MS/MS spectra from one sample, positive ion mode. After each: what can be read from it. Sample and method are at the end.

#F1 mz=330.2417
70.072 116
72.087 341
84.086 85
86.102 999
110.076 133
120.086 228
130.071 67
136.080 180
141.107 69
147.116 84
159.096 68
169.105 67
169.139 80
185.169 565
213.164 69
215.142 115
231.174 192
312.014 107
Best ion formula, uncertain: C16H32N3O4+. Some main peaks are unassigned, so the spectrum may be mixed. RT 3.2 min.

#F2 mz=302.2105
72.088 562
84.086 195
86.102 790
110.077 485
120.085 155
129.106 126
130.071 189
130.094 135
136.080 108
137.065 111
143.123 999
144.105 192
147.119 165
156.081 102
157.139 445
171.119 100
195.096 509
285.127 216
Best ion formula, uncertain: C14H28N3O4+. A better scan would help confirm this. Some main peaks are unassigned, so the spectrum may be mixed. RT 3.0 min.

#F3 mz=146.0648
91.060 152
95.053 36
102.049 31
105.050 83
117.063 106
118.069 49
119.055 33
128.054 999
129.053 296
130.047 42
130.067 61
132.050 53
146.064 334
Ion C6H12NOS+, likely [M+H]+ of C6H11NOS; structure open. A better scan would help confirm this. RT 3.0 min.
Peaks: 146.064 = precursor | 128.054 = C6H10NS+ (H2O lost)

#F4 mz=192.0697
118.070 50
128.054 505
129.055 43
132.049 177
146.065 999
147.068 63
[M+H]+ of C7H13NO3S; best candidate, uncertain: N-acetyl-dl-methionine, CSCCC(NC(C)=O)C(=O)O. RT 3.0 min.
Peaks: 146.065 = C6H12NOS+ (CH2O2 lost) | 132.049 = C5H10NOS+ (C2H4O2 lost) | 128.054 = C6H10NS+ (CH2O2 + H2O lost) | 118.070 = C5H12NS+ (C2H2O3 lost)
Candidates for C7H13NO3S [M+H]+, with the chance of each: N-acetyl-dl-methionine, CSCCC(NC(C)=O)C(=O)O (0.52) | CC(=O)CNC(CCS)C(=O)O (0.05) | none of these (0.43)

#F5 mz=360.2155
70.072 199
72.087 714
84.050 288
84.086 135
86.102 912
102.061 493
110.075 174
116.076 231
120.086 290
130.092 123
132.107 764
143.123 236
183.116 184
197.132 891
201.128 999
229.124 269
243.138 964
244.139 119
Ion C16H30N3O6+, likely [M+H]+ of C16H29N3O6; structure open. Some main peaks are unassigned, so the spectrum may be mixed. RT 3.1 min.

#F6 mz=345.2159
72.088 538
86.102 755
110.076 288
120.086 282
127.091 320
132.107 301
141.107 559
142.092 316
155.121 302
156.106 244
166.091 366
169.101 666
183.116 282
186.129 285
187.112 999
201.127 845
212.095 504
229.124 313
Ion C15H29N4O5+, likely [M+H]+ of C15H28N4O5; structure open. Some main peaks are unassigned, so the spectrum may be mixed. RT 3.0 min.

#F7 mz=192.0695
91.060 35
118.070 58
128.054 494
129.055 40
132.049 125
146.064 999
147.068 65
[M+H]+ of C7H13NO3S; best candidate, uncertain: N-acetyl-dl-methionine, CSCCC(NC(C)=O)C(=O)O. RT 3.0 min.
Peaks: 146.064 = C6H12NOS+ (CH2O2 lost) | 132.049 = C5H10NOS+ (C2H4O2 lost) | 128.054 = C6H10NS+ (CH2O2 + H2O lost) | 118.070 = C5H12NS+ (C2H2O3 lost)
Candidates for C7H13NO3S [M+H]+, with the chance of each: N-acetyl-dl-methionine, CSCCC(NC(C)=O)C(=O)O (0.52) | CC(=O)CNC(CCS)C(=O)O (0.05) | none of these (0.43)

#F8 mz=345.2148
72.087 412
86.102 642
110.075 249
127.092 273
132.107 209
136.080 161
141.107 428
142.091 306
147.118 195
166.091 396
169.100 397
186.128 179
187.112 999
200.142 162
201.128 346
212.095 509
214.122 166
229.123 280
Ion C15H29N4O5+, likely [M+H]+ of C15H28N4O5; structure open. Some main peaks are unassigned, so the spectrum may be mixed. RT 3.0 min.

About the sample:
Sample origin: Mus musculus
Instrument: impact
Preparation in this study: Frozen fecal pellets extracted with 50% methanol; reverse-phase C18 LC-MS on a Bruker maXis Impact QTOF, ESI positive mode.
Method: LC-MS C18 positive ESI, maXis Impact
Latitude and longitude as deposited: 32.84 N, 117.26 W
Treatment: uninfected control
Material: feces
Extract: 50% methanol
Infection phase: post
Time: day 64 post-infection
Health: healthy
Tags: Chagas, fecal, Trypanosoma cruzi
